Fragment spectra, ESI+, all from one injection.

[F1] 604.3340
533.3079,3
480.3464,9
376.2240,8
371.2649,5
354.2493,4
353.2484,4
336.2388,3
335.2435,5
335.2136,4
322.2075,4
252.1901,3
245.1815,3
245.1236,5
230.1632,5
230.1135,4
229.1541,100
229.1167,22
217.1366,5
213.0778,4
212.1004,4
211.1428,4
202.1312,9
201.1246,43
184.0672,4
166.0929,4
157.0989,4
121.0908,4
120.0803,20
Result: Ion formula probably C30H46N5O8+. RT 243 s.
Peaks: 120.0803 C8H10N+; 201.1246 C12H15N3+•; 211.1428 C11H19N2O2+; 229.1167 C10H17N2O4+; 229.1541 C11H21N2O3+; 230.1632 C14H20N3+; 245.1236 C9H17N4O4+; 322.2075 C12H28N5O5+; 335.2435 C18H31N4O2+; 376.2240 C25H30NO2+

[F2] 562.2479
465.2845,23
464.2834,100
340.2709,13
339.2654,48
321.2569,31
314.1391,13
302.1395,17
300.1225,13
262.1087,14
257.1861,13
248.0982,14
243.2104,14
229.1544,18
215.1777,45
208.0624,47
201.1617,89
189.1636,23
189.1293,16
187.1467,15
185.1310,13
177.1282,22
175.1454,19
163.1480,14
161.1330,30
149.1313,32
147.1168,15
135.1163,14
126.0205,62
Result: Ion formula C26H44NO8S2+; adduct and structure open. Likely class: Steroids and steroid derivatives. RT 247 s.
Peaks: 126.0205 C2H8NO3S+; 135.1163 C10H15+; 147.1168 C11H15+; 149.1313 C11H17+; 163.1480 C12H19+; 185.1310 C14H17+; 187.1467 C14H19+; 189.1293 C10H21OS+; 189.1636 C14H21+; 201.1617 C15H21+; 208.0624 C7H14NO4S+; 215.1777 C16H23+; 243.2104 C18H27+; 262.1087 C11H20NO4S+; 300.1225 C17H18NO4+; 302.1395 C14H24NO4S+; 314.1391 C15H24NO4S+; 321.2569 C24H33+; 339.2654 C24H35O+

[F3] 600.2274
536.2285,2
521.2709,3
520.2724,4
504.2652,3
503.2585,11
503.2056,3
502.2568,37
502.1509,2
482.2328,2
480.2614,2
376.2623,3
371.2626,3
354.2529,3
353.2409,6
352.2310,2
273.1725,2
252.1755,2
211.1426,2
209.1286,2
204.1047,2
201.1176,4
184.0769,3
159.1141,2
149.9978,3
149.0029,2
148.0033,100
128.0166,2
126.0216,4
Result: Ion formula probably C26H43NNaO9S2+. Another ion of the same compound would help confirm this. RT 236 s.
Peaks: 148.0033 C2H7NNaO3S+; 353.2409 C22H34NaO2+; 502.2568 C26H41NNaO5S+

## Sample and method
Source given for the study: animalia
MS platform: maXis
Preparation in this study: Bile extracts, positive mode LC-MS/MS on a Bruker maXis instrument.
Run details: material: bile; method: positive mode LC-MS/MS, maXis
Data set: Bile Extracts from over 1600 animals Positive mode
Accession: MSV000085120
